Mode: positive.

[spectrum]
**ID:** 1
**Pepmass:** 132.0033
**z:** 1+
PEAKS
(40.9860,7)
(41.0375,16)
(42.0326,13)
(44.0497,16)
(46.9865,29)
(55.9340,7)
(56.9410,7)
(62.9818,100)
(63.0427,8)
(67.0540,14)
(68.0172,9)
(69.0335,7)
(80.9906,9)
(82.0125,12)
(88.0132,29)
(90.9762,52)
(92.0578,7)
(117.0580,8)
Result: Reads as inorganic or metal-containing ion. RT 2.9 min.

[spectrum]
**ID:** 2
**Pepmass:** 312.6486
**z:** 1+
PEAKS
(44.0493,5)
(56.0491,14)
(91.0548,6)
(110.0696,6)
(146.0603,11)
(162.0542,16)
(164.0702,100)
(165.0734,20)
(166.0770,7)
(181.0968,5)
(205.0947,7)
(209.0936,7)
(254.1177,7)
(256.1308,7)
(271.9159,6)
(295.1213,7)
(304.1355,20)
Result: By mass alone: 91.0548 C7H7+, 56.0491 C3H6N+. Formula: undetermined. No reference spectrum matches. RT 2.9 min.

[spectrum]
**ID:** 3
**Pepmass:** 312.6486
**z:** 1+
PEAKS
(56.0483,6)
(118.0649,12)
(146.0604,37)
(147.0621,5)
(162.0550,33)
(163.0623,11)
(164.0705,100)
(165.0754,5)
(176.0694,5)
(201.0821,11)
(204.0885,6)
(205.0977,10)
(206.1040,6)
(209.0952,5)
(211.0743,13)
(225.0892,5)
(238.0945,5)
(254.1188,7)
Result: By mass alone: 56.0483 C3H6N+. Formula: undetermined. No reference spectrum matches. RT 2.9 min.

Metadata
Species: Aspergillus section Flavi
MS platform: Agilent Quadrupole Time-of-Flight LC/MS
Medium: Czapek yeast agar (CYA)
Extract: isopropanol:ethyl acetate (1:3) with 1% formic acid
Material: agar culture plugs
Time: 7 days
Dataset: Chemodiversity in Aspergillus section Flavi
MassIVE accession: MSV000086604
